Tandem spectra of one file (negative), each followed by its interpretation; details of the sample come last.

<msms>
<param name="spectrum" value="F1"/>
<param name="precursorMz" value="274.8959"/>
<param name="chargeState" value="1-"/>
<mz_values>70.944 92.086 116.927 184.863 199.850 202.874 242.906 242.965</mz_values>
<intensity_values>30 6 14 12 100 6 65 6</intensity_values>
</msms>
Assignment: Reads as inorganic or metal-containing ion. Confidence 0.80. RT = 2332 s Energy setting: 21.5.

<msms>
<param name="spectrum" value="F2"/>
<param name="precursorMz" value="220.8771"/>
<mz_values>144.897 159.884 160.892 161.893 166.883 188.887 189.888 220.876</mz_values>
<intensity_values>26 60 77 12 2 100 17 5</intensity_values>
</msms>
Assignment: Reads as inorganic or metal-containing ion. Confidence 0.80. RT = 2330 s Energy setting: 21.5.

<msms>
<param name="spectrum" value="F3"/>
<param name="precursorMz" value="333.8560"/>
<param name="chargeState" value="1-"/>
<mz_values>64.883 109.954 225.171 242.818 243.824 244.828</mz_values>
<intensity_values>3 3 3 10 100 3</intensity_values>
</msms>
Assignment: Reads as inorganic or metal-containing ion. This scan alone may not settle the call. Confidence 0.78. RT = 2332 s Energy setting: 21.5.

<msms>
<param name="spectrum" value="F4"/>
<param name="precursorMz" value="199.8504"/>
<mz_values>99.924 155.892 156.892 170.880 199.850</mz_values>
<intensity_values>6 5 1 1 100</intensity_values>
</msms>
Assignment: Reads as inorganic or metal-containing ion. Confidence 0.80. RT = 2331 s Energy setting: 21.5.

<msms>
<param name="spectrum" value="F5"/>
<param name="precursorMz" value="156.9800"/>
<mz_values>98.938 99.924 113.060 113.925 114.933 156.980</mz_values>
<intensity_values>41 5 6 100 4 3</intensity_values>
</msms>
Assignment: Reads as inorganic or metal-containing ion. Confidence 0.80. RT = 2330 s Energy setting: 21.5.

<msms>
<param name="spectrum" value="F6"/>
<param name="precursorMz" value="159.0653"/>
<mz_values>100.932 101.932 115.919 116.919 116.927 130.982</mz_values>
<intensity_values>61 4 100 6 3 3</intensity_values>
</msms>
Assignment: Reads as inorganic or metal-containing ion. Confidence 0.80. The spectrum may be mixed. RT = 2332 s Energy setting: 21.5.

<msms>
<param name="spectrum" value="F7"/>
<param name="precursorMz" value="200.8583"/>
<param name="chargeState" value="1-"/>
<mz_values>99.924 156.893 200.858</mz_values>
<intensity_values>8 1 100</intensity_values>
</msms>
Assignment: Reads as inorganic or metal-containing ion. This scan alone may not settle the call. Confidence 0.78. RT = 2330 s Energy setting: 21.5.

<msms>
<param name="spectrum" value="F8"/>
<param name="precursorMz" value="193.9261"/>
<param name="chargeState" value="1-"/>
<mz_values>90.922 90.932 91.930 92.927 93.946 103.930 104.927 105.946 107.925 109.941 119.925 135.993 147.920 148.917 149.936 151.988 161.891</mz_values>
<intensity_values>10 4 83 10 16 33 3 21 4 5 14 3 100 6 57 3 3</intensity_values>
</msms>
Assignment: Reads as inorganic or metal-containing ion. Confidence 0.80. RT = 2330 s Energy setting: 21.5.

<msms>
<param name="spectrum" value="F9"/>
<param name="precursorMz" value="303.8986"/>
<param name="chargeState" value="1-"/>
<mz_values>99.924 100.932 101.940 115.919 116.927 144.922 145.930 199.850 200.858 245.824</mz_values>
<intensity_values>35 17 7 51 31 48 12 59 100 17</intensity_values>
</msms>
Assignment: Reads as inorganic or metal-containing ion. Confidence 0.80. RT = 2331 s Energy setting: 21.5.

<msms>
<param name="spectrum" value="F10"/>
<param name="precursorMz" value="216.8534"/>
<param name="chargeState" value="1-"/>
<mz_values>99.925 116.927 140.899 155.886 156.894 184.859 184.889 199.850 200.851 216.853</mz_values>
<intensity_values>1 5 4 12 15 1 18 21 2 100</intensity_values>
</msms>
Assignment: Reads as inorganic or metal-containing ion. Confidence 0.80. RT = 2331 s Energy setting: 21.5.

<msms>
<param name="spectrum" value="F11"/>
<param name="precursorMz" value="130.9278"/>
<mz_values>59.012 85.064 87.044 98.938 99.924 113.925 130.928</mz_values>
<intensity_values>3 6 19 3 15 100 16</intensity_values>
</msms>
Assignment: Reads as inorganic or metal-containing ion. Confidence 0.80. RT = 2332 s Energy setting: 21.5.

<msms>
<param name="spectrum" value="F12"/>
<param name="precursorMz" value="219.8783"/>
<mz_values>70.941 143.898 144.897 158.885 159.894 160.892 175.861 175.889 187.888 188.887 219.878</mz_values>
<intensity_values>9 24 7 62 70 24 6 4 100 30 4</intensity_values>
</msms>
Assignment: Reads as inorganic or metal-containing ion. Confidence 0.80. RT = 2330 s Energy setting: 21.5.

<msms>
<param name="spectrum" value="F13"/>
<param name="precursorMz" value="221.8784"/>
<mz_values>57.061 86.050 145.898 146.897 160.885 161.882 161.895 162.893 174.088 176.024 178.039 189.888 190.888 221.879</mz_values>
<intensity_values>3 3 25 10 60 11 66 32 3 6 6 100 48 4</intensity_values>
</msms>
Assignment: Reads as inorganic or metal-containing ion. Confidence 0.80. RT = 2330 s Energy setting: 21.5.

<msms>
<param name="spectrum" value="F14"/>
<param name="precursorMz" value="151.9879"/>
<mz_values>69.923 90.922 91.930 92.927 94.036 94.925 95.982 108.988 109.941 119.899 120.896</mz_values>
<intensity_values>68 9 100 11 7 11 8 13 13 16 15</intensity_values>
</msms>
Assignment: Reads as inorganic or metal-containing ion. Confidence 0.80. RT = 2331 s Energy setting: 21.5.

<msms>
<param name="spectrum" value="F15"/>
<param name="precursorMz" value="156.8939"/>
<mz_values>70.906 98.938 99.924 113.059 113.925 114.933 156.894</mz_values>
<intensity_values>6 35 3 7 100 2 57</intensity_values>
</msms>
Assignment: Reads as inorganic or metal-containing ion. Confidence 0.80. The spectrum may be mixed. RT = 2332 s Energy setting: 21.5.

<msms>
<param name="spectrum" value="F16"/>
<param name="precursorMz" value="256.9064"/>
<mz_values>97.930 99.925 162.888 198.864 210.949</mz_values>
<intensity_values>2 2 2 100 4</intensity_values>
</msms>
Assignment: Reads as inorganic or metal-containing ion. This scan alone may not settle the call. Confidence 0.78. RT = 2332 s Energy setting: 21.5.

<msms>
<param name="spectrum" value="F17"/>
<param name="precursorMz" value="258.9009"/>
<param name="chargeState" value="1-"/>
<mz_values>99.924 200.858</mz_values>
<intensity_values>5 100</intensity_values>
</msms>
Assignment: Reads as inorganic or metal-containing ion. This scan alone may not settle the call. Confidence 0.78. RT = 2330 s Energy setting: 21.5.

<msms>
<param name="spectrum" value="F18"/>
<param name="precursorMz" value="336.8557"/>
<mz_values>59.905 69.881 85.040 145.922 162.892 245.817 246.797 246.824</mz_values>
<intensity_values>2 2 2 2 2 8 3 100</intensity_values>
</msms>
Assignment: Reads as inorganic or metal-containing ion. Confidence 0.80. RT = 2332 s Energy setting: 21.5.

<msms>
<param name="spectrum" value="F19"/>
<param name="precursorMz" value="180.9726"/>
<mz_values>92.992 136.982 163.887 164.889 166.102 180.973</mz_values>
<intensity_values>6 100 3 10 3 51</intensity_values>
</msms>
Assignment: Reads as inorganic or metal-containing ion. Confidence 0.80. RT = 2332 s Energy setting: 21.5.

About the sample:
Organism: Solanum lycopersicum
Mass spectrometer: Thermo Q Exactive Plus Orbitrap
Preparation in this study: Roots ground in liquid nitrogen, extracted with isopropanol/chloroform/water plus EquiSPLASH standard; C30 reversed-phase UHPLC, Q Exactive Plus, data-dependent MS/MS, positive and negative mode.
Method: C30 reversed phase, negative mode
Strain: Moneymaker
Extract: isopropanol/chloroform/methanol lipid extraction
Material: roots
Treatment: control (no waterlogging)
Study: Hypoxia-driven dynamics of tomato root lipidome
